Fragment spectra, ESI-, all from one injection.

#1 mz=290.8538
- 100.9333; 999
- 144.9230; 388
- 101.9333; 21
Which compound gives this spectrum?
Likely inorganic or metal-containing ion. It comes off at 21 s. Collision energy 20.

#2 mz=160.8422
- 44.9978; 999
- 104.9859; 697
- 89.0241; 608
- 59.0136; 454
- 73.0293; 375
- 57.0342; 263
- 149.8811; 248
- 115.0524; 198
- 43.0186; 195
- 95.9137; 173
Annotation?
No confident formula. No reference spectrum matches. It comes off at 1167 s. Collision energy 35.

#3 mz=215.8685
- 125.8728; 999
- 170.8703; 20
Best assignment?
Likely inorganic or metal-containing ion. It comes off at 1195 s. Collision energy 20.

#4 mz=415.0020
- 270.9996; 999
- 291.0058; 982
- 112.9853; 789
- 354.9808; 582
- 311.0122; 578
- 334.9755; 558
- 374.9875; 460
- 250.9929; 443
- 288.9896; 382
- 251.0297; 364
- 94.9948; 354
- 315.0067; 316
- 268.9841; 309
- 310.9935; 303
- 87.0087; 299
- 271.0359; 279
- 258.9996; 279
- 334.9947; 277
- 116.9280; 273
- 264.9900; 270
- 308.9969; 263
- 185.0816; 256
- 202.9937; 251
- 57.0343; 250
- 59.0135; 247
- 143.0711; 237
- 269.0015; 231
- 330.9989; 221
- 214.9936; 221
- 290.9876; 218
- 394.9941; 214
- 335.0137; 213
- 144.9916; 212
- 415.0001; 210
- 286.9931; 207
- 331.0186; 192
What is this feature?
No confident formula. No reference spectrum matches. The spectrum may be mixed. It comes off at 804 s. Collision energy 20.

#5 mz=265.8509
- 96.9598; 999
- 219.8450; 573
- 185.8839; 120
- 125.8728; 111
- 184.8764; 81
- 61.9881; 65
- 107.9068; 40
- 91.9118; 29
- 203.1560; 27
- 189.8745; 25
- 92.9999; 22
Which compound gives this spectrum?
Likely inorganic or metal-containing ion. It comes off at 1057 s. Collision energy 35.

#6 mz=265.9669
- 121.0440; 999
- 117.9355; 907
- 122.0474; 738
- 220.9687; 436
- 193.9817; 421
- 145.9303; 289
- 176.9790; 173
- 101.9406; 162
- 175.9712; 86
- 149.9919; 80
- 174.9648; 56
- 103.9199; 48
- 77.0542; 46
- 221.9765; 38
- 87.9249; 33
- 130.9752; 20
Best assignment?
Likely inorganic or metal-containing ion. It comes off at 135 s. Collision energy 20.

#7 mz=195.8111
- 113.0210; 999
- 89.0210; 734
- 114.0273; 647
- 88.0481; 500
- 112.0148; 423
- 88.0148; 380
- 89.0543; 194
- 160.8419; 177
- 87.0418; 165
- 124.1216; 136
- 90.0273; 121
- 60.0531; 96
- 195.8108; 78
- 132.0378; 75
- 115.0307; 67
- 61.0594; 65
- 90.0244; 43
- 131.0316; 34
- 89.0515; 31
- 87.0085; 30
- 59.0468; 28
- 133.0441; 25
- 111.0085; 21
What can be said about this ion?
Likely inorganic or metal-containing ion. This scan alone may not settle the call. It comes off at 103 s. Collision energy 20.

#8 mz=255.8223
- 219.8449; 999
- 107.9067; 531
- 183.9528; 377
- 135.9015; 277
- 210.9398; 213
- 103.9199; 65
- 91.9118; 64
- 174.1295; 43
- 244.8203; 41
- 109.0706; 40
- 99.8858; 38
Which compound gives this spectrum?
Likely inorganic or metal-containing ion. It comes off at 138 s. Collision energy 20.

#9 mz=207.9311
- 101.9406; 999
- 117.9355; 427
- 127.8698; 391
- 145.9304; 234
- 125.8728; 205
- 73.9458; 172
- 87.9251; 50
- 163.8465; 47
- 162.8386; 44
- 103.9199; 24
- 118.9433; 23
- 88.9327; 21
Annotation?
Likely inorganic or metal-containing ion. It comes off at 1156 s. Collision energy 20.

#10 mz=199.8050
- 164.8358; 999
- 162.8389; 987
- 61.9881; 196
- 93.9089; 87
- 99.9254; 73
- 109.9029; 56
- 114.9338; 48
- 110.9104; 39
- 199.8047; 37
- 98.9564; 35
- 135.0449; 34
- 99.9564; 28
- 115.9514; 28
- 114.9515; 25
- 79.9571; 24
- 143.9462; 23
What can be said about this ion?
Likely inorganic or metal-containing ion. This scan alone may not settle the call. It comes off at 1080 s. Collision energy 35.

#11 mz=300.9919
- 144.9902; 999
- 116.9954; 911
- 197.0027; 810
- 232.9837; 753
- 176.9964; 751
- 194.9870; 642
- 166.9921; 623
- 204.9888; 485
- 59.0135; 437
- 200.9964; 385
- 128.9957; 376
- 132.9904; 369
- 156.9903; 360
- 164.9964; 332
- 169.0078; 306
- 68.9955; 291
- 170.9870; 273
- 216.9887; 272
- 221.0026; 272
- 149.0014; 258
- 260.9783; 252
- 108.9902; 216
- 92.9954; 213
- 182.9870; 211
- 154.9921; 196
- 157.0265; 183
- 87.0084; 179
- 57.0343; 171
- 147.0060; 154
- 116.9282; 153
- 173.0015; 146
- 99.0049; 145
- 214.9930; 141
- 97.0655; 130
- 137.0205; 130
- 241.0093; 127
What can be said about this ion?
No confident formula. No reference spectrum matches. The spectrum may be mixed. It comes off at 765 s. Collision energy 35.

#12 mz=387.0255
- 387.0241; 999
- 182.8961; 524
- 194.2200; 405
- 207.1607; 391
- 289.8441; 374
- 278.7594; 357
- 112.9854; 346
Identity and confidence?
Likely inorganic or metal-containing ion. It comes off at 581 s. Collision energy 20.

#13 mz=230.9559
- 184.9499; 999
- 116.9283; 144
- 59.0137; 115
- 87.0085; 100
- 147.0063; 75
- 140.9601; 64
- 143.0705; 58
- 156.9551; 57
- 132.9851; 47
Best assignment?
Precursor loses CH2O2 to 184.9499. Candidate ion formulas, none certain: C4H8O5PS2- (score 0.08, explains 66%). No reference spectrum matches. It comes off at 1044 s. Collision energy 20.

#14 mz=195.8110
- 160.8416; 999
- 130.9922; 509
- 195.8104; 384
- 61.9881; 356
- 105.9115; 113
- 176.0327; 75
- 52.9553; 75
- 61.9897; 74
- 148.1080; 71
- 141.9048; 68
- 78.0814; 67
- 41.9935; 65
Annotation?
Likely inorganic or metal-containing ion. This scan alone may not settle the call. It comes off at 1091 s. Collision energy 20.

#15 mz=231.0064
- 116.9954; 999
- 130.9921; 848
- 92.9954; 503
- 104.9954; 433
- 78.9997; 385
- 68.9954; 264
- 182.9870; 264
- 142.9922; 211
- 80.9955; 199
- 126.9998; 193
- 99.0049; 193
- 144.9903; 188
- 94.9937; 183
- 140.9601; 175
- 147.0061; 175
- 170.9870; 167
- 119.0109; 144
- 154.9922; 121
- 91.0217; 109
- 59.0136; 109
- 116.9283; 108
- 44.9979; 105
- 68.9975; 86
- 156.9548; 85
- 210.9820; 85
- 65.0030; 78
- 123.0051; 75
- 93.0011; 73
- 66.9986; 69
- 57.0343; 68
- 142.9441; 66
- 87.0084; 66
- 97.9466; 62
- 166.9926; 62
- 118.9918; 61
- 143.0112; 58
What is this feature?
No confident formula. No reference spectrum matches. The spectrum may be mixed. It comes off at 722 s. Collision energy 35.

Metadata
Organism or sample type: Homo sapiens
Instrument: Thermo Orbitrap Fusion Lumos Tribrid
Preparation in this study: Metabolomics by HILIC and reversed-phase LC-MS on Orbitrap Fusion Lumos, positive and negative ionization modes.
Method: reversed-phase negative mode
Treatment: rapamycin (mTOR inhibitor)
Health: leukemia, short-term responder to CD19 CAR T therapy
Material: CAR-T cells
This injection: outcome: Short term responders
Dataset: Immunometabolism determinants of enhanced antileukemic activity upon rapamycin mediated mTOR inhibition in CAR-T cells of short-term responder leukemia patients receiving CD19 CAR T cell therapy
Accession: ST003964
